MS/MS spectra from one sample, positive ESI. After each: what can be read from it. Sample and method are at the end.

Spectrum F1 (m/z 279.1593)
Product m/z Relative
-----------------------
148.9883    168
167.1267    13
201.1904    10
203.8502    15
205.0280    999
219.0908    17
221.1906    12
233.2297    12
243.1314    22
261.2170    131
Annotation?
The ion is C16H23O4+. A better scan would help confirm this. Much of the strong signal is not assigned to this ion. tR 4.3 min.

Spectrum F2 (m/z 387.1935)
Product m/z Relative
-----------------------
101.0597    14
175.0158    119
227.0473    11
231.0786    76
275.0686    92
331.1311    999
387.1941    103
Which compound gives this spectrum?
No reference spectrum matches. Ranked ion formulas (unconfirmed): C19H32O6P+ (score 0.59, explains 100%); C24H28NaO3+ (score 0.09, explains 100%). Assuming C19H32O6P+: fragments: 331.1311 C15H24O6P+, 275.0686 C11H16O6P+, 231.0786 C10H16O4P+, 175.0158 C6H8O4P+. Precursor loses C4H8 to 331.1311. tR 4.5 min.

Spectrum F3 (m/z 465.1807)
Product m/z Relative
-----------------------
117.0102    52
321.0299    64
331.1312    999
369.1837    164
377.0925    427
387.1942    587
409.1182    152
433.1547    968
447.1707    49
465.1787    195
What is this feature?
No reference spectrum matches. Ranked ion formulas (unconfirmed): C20H35O8P2+ (score 0.79, explains 100%). If right, neutral C20H34O8P2, [M+H]+. Assuming C20H35O8P2+: peaks explained: 447.1707 C20H33O7P2+, 433.1547 C19H31O7P2+, 409.1182 C16H27O8P2+, 377.0925 C15H23O7P2+, 369.1837 C19H30O5P+, 321.0299 C11H15O7P2+. Precursor loses CH4O to 433.1547, C4H8 to 409.1182. tR 3.7 min.

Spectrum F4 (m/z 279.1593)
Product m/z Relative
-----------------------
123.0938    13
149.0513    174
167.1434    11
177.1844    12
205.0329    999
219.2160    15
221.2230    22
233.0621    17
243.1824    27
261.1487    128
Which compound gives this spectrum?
The ion is C16H23O4+. A better scan would help confirm this. Much of the strong signal is not assigned to this ion. tR 3.9 min.

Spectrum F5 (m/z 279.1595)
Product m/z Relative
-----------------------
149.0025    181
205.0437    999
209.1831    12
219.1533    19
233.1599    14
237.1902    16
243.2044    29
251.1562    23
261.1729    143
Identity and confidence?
The ion is C16H23O4+. A better scan would help confirm this. Much of the strong signal is not assigned to this ion. tR 4.5 min.

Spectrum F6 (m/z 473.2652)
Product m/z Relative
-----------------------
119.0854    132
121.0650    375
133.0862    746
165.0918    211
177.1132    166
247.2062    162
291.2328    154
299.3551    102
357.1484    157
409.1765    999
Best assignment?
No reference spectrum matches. No formula scored well. Fragments with one fitting formula: 165.0918 C10H13O2+, 133.0862 C6H13O3+, 121.0650 C8H9O+, 119.0854 C9H11+. Possible markers: 133.0862 (polyethylene glycol unit). tR 4.0 min.

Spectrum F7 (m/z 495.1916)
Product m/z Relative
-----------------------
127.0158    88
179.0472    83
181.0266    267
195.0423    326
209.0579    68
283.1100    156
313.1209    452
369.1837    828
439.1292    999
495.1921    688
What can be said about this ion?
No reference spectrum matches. Ranked ion formulas (unconfirmed): C21H37O9P2+ (score 0.79, explains 100%). If right, neutral C21H36O9P2, [M+H]+. Assuming C21H37O9P2+: fragments: 439.1292 C17H29O9P2+, 369.1837 C19H30O5P+, 313.1209 C15H22O5P+, 283.1100 C14H20O4P+, 209.0579 C7H14O5P+, 195.0423 C6H12O5P+, 181.0266 C5H10O5P+, 179.0472 C6H12O4P+, 127.0158 C2H8O4P+. Precursor loses C4H8 to 439.1292. tR 4.4 min.

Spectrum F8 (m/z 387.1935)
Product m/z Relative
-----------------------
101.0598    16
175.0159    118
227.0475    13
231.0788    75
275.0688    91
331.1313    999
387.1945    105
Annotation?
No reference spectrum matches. Ranked ion formulas (unconfirmed): C19H32O6P+ (score 0.61, explains 100%); C24H28NaO3+ (score 0.10, explains 100%). If right, neutral C19H31O6P, [M+H]+. Assuming C19H32O6P+: assigned ions: 331.1313 C15H24O6P+, 275.0688 C11H16O6P+, 231.0788 C10H16O4P+, 175.0159 C6H8O4P+. Precursor loses C4H8 to 331.1313. tR 4.2 min.

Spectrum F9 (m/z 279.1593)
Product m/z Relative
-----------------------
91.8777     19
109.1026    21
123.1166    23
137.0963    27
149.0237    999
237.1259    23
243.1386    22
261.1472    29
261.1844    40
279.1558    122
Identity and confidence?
Ion C16H23O4+, likely [M+H]+ of C16H22O4; structure open. A better scan would help confirm this. tR 4.2 min.
Fragment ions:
m/z 149.0237 C8H5O3+ loss of C8H18O
Chance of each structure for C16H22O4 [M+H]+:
22% Dibutyl phthalate, CCCCOC(=O)c1ccccc1C(=O)OCCCC
9% Diisobutyl phthalate, CC(C)COC(=O)c1ccccc1C(=O)OCC(C)C
69% other

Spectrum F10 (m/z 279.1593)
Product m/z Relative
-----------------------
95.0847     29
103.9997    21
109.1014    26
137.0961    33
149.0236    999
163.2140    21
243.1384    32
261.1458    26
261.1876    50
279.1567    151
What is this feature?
Tentatively Dibutyl phthalate, CCCCOC(=O)c1ccccc1C(=O)OCCCC or a related isomer (C16H22O4, [M+H]+). Class: Benzene and substituted derivatives. tR 3.9 min.
Fragment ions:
m/z 149.0236 C8H5O3+ loss of C8H18O
m/z 279.1567 C16H23O4+ (precursor)
Chance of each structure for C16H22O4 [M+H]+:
51% Dibutyl phthalate, CCCCOC(=O)c1ccccc1C(=O)OCCCC
7% Diisobutyl phthalate, CC(C)COC(=O)c1ccccc1C(=O)OCC(C)C
5% MEHP, CCCCC(CC)COC(=O)c1ccccc1C(=O)O
37% other

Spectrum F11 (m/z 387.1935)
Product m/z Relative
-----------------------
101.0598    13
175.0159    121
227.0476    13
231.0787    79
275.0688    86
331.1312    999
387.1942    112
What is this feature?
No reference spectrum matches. Ranked ion formulas (unconfirmed): C19H32O6P+ (score 0.61, explains 100%); C24H28NaO3+ (score 0.10, explains 100%). If right, neutral C19H31O6P, [M+H]+. Assuming C19H32O6P+: main product ions: 331.1312 C15H24O6P+, 275.0688 C11H16O6P+, 231.0787 C10H16O4P+, 175.0159 C6H8O4P+. Precursor loses C4H8 to 331.1312. tR 4.0 min.

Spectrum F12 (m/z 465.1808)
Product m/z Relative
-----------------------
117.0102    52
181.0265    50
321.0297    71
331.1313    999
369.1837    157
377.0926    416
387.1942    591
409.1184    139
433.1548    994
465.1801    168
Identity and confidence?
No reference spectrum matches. Ranked ion formulas (unconfirmed): C20H35O8P2+ (score 0.78, explains 100%). If right, neutral C20H34O8P2, [M+H]+. Assuming C20H35O8P2+: peaks explained: 433.1548 C19H31O7P2+, 409.1184 C16H27O8P2+, 377.0926 C15H23O7P2+, 369.1837 C19H30O5P+, 321.0297 C11H15O7P2+, 181.0265 C5H10O5P+. Precursor loses CH4O to 433.1548, C4H8 to 409.1184. tR 3.8 min.

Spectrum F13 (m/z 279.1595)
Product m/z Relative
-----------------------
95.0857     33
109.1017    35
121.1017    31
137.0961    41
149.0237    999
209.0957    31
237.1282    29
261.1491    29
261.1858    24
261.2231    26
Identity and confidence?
Tentatively Dibutyl phthalate, CCCCOC(=O)c1ccccc1C(=O)OCCCC or a related isomer (C16H22O4, [M+H]+). Class: Benzene and substituted derivatives. tR 4.5 min.
Fragment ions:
m/z 137.0961 C9H13O+ loss of C7H10O3
m/z 149.0237 C8H5O3+ loss of C8H18O
Chance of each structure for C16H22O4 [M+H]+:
50% Dibutyl phthalate, CCCCOC(=O)c1ccccc1C(=O)OCCCC
7% Diisobutyl phthalate, CC(C)COC(=O)c1ccccc1C(=O)OCC(C)C
5% MEHP, CCCCC(CC)COC(=O)c1ccccc1C(=O)O
38% other

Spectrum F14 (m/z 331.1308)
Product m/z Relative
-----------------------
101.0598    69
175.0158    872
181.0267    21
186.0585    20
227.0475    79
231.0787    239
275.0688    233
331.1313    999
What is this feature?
Tentative composition C15H24O6P+. tR 4.5 min.
Fragment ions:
m/z 101.0598 C5H9O2+
m/z 175.0158 C6H8O4P+ loss of C9H16O2
m/z 227.0475 C10H12O4P+ loss of C5H12O2
m/z 231.0787 C10H16O4P+ loss of C5H8O2
m/z 275.0688 C11H16O6P+ loss of C4H8
m/z 331.1313 C15H24O6P+ (precursor)
Chance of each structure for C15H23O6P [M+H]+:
15% CCCCOP(=O)(OCC1(CO)COC1)Oc1ccccc1 (in silico)
85% other

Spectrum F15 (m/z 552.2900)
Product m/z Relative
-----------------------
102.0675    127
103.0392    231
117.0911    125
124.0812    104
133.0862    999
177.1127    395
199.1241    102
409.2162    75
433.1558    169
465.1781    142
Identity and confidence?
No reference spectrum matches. No formula scored well. Fragments with one fitting formula: 133.0862 C6H13O3+, 117.0911 C6H13O2+, 103.0392 C4H7O3+. Possible markers: 133.0862 (polyethylene glycol unit). tR 4.5 min.

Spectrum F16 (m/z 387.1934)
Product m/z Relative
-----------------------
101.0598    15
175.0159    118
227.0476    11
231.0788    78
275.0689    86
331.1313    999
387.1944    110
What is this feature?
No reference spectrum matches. Ranked ion formulas (unconfirmed): C19H32O6P+ (score 0.61, explains 100%); C24H28NaO3+ (score 0.10, explains 100%). If right, neutral C19H31O6P, [M+H]+. Assuming C19H32O6P+: main product ions: 331.1313 C15H24O6P+, 275.0689 C11H16O6P+, 231.0788 C10H16O4P+, 175.0159 C6H8O4P+. Precursor loses C4H8 to 331.1313. tR 4.3 min.

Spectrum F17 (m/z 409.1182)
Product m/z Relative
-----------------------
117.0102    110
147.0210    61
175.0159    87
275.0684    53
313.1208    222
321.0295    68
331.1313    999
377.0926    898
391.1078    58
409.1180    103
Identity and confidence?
Reads as metal adduct ion. tR 4.3 min.

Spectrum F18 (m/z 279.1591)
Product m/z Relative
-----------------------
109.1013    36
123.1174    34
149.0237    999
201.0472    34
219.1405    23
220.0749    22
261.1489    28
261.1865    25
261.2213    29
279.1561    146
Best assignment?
Tentatively Dibutyl phthalate, CCCCOC(=O)c1ccccc1C(=O)OCCCC or a related isomer (C16H22O4, [M+H]+). Class: Benzene and substituted derivatives. tR 3.6 min.
Fragment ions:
m/z 149.0237 C8H5O3+ loss of C8H18O
Chance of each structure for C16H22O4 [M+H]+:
51% Dibutyl phthalate, CCCCOC(=O)c1ccccc1C(=O)OCCCC
7% Diisobutyl phthalate, CC(C)COC(=O)c1ccccc1C(=O)OCC(C)C
5% MEHP, CCCCC(CC)COC(=O)c1ccccc1C(=O)O
37% other

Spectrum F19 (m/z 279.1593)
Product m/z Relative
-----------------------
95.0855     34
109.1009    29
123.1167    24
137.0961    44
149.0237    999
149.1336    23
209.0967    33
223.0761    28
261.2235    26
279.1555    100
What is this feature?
Tentatively Dibutyl phthalate, CCCCOC(=O)c1ccccc1C(=O)OCCCC or a related isomer (C16H22O4, [M+H]+). Class: Benzene and substituted derivatives. tR 4.6 min.
Fragment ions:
m/z 137.0961 C9H13O+ loss of C7H10O3
m/z 149.0237 C8H5O3+ loss of C8H18O
Chance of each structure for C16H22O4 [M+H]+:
50% Dibutyl phthalate, CCCCOC(=O)c1ccccc1C(=O)OCCCC
7% Diisobutyl phthalate, CC(C)COC(=O)c1ccccc1C(=O)OCC(C)C
5% MEHP, CCCCC(CC)COC(=O)c1ccccc1C(=O)O
38% other

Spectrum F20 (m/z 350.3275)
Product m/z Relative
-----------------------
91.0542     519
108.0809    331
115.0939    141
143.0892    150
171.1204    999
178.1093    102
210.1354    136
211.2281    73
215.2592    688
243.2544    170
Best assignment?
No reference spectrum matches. No formula scored well. Fragments with one fitting formula: 108.0809 C7H10N+, 91.0542 C7H7+. Possible markers: 91.0542 (benzyl or tropylium). tR 4.5 min.

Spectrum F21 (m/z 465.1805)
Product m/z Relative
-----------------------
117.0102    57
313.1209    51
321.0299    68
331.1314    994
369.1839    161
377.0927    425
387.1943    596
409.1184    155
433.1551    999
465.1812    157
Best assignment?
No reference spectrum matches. Ranked ion formulas (unconfirmed): C20H35O8P2+ (score 0.81, explains 100%). If right, neutral C20H34O8P2, [M+H]+. Assuming C20H35O8P2+: main product ions: 433.1551 C19H31O7P2+, 409.1184 C16H27O8P2+, 377.0927 C15H23O7P2+, 369.1839 C19H30O5P+, 321.0299 C11H15O7P2+, 313.1209 C15H22O5P+. Precursor loses CH4O to 433.1551, C4H8 to 409.1184. tR 4.5 min.

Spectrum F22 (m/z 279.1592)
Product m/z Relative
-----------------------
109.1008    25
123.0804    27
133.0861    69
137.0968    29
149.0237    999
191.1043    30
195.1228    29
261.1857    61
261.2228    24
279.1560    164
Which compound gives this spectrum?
Ion C16H23O4+, likely [M+H]+ of C16H22O4; structure open. tR 3.7 min.
Fragment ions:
m/z 149.0237 C8H5O3+ loss of C8H18O
Chance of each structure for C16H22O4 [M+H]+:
30% Dibutyl phthalate, CCCCOC(=O)c1ccccc1C(=O)OCCCC
7% Diisobutyl phthalate, CC(C)COC(=O)c1ccccc1C(=O)OCC(C)C
5% MEHP, CCCCC(CC)COC(=O)c1ccccc1C(=O)O
58% other

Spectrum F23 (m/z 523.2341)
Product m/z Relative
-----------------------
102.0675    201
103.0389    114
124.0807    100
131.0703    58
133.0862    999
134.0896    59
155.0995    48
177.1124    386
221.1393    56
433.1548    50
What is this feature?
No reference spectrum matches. No formula scored well. Fragments with one fitting formula: 133.0862 C6H13O3+, 131.0703 C6H11O3+, 103.0389 C4H7O3+. Possible markers: 133.0862 (polyethylene glycol unit). tR 3.7 min.

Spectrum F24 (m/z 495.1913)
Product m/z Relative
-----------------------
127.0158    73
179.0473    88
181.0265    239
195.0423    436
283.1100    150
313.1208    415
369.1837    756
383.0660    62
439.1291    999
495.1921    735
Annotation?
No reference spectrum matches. Ranked ion formulas (unconfirmed): C21H37O9P2+ (score 0.84, explains 100%). If right, neutral C21H36O9P2, [M+H]+. Assuming C21H37O9P2+: assigned ions: 439.1291 C17H29O9P2+, 383.0660 C13H21O9P2+, 369.1837 C19H30O5P+, 313.1208 C15H22O5P+, 283.1100 C14H20O4P+, 195.0423 C6H12O5P+, 181.0265 C5H10O5P+, 179.0473 C6H12O4P+, 127.0158 C2H8O4P+. Precursor loses C4H8 to 439.1291. tR 4.6 min.

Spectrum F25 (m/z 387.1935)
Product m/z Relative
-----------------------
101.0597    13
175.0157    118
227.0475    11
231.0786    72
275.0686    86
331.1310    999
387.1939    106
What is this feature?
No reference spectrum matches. Ranked ion formulas (unconfirmed): C19H32O6P+ (score 0.59, explains 100%); C24H28NaO3+ (score 0.09, explains 100%). If right, neutral C19H31O6P, [M+H]+. Assuming C19H32O6P+: assigned ions: 331.1310 C15H24O6P+, 275.0686 C11H16O6P+, 231.0786 C10H16O4P+, 175.0157 C6H8O4P+. Precursor loses C4H8 to 331.1310. tR 4.6 min.

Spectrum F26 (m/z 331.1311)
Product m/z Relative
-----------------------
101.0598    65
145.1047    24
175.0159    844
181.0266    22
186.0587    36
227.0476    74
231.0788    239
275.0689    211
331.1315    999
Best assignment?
Tentative composition C15H24O6P+. tR 4.7 min.
Fragment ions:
m/z 101.0598 C5H9O2+
m/z 175.0159 C6H8O4P+ loss of C9H16O2
m/z 227.0476 C10H12O4P+ loss of C5H12O2
m/z 231.0788 C10H16O4P+ loss of C5H8O2
m/z 275.0689 C11H16O6P+ loss of C4H8
m/z 331.1315 C15H24O6P+ (precursor)
Chance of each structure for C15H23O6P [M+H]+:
15% CCCCOP(=O)(OCC1(CO)COC1)Oc1ccccc1 (in silico)
85% other

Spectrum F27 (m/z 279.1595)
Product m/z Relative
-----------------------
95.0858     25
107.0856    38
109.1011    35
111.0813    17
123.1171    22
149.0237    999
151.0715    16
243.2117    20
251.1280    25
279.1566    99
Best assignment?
Tentatively Dibutyl phthalate, CCCCOC(=O)c1ccccc1C(=O)OCCCC or a related isomer (C16H22O4, [M+H]+). Class: Benzene and substituted derivatives. tR 4.8 min.
Fragment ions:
m/z 149.0237 C8H5O3+ loss of C8H18O
m/z 279.1566 C16H23O4+ (precursor)
Chance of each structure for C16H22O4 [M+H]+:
51% Dibutyl phthalate, CCCCOC(=O)c1ccccc1C(=O)OCCCC
7% Diisobutyl phthalate, CC(C)COC(=O)c1ccccc1C(=O)OCC(C)C
5% MEHP, CCCCC(CC)COC(=O)c1ccccc1C(=O)O
37% other

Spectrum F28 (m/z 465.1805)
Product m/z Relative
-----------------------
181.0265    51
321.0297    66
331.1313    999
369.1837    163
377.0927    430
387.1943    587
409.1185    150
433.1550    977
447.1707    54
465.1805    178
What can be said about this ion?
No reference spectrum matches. Ranked ion formulas (unconfirmed): C20H35O8P2+ (score 0.82, explains 100%). If right, neutral C20H34O8P2, [M+H]+. Assuming C20H35O8P2+: fragments: 447.1707 C20H33O7P2+, 433.1550 C19H31O7P2+, 409.1185 C16H27O8P2+, 377.0927 C15H23O7P2+, 369.1837 C19H30O5P+, 321.0297 C11H15O7P2+, 181.0265 C5H10O5P+. Precursor loses CH4O to 433.1550, C4H8 to 409.1185. tR 4.0 min.

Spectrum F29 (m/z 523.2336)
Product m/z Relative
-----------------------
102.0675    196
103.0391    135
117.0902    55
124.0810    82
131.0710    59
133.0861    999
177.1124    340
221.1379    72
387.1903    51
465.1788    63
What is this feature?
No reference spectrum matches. No formula scored well. Fragments with one fitting formula: 133.0861 C6H13O3+, 131.0710 C6H11O3+, 103.0391 C4H7O3+. Possible markers: 133.0861 (polyethylene glycol unit). tR 3.8 min.

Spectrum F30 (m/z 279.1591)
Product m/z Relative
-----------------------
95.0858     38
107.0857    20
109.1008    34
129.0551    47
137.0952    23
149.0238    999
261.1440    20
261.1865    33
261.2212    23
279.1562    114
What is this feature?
Tentatively Dibutyl phthalate, CCCCOC(=O)c1ccccc1C(=O)OCCCC or a related isomer (C16H22O4, [M+H]+). Class: Benzene and substituted derivatives. tR 4.1 min.
Fragment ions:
m/z 129.0551 C6H9O3+ loss of C10H14O
m/z 149.0238 C8H5O3+ loss of C8H18O
Chance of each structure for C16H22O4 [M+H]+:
51% Dibutyl phthalate, CCCCOC(=O)c1ccccc1C(=O)OCCCC
7% Diisobutyl phthalate, CC(C)COC(=O)c1ccccc1C(=O)OCC(C)C
5% MEHP, CCCCC(CC)COC(=O)c1ccccc1C(=O)O
37% other

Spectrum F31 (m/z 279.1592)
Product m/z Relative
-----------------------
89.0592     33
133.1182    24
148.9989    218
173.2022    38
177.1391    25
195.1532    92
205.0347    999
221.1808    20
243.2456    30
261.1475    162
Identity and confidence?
The ion is C16H23O4+. A better scan would help confirm this. Much of the strong signal is not assigned to this ion. tR 3.7 min.

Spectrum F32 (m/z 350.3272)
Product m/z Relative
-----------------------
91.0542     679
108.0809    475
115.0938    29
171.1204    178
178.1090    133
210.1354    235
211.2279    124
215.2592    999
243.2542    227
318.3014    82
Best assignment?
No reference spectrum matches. No formula scored well. Fragments with one fitting formula: 108.0809 C7H10N+, 91.0542 C7H7+. Possible markers: 91.0542 (benzyl or tropylium). tR 4.3 min.

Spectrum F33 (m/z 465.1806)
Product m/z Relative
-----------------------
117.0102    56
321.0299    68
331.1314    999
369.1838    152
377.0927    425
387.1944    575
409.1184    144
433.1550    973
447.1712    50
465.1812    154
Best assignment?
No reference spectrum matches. Ranked ion formulas (unconfirmed): C20H35O8P2+ (score 0.81, explains 100%). If right, neutral C20H34O8P2, [M+H]+. Assuming C20H35O8P2+: main product ions: 447.1712 C20H33O7P2+, 433.1550 C19H31O7P2+, 409.1184 C16H27O8P2+, 377.0927 C15H23O7P2+, 369.1838 C19H30O5P+, 321.0299 C11H15O7P2+. Precursor loses CH4O to 433.1550, C4H8 to 409.1184. tR 4.2 min.

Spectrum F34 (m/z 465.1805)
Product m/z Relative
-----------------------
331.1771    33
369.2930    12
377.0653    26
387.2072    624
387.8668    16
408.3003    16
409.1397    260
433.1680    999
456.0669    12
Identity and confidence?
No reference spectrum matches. No formula scored well. tR 4.5 min.

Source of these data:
MS platform: LTQ Velos ETD
Run type: pooled QC
Method: lipidomics LC-MS/MS positive mode
Dataset: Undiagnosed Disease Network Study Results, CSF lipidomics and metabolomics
